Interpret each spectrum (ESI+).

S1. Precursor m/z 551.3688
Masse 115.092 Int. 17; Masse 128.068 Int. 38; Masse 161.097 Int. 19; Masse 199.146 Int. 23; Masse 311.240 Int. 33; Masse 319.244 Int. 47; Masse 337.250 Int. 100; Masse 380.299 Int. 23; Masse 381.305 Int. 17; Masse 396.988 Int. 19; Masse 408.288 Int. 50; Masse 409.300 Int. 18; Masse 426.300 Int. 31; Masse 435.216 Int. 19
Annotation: The ion is C30H51N2O7+. A better scan would help confirm this. RT = 260 s

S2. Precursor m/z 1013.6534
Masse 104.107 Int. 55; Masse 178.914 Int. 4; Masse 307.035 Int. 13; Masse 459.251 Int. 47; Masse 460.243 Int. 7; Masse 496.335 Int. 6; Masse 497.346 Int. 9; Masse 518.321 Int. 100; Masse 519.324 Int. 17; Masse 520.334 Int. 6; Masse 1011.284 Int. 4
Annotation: Ion formula probably C48H100N2NaO14P2+. Estimated probability 0.74. RT = 374 s.
Peaks:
- 104.107 C5H14NO+

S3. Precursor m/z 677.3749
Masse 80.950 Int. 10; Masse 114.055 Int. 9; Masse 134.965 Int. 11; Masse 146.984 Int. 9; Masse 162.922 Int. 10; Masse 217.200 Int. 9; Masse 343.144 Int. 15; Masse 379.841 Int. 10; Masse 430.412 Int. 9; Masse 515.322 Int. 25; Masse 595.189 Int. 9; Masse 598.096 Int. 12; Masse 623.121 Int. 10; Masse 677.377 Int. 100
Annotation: Neutral losses: C6H10O5 to 515.322. Fragments with one fitting formula: 114.055 C5H8NO2+. RT = 368 s

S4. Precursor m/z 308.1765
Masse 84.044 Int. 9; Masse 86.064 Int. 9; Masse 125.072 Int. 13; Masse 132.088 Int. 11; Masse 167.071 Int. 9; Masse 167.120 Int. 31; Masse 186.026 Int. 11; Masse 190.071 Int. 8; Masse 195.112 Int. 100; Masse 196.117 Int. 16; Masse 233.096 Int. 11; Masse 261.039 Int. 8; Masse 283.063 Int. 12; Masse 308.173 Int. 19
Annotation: Fragments with one fitting formula: 125.072 C6H9N2O+, 84.044 C4H6NO+. RT = 92 s

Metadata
Species: Bifidobacterium breve
Acquired on: maXis
Strain: Bifidobacterium breve HPH0326
Extract: methanol
Method: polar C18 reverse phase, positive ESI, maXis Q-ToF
Medium: fecal culture medium with bile salts
Material: bacterial culture
Time: 72 h anaerobic incubation
Title: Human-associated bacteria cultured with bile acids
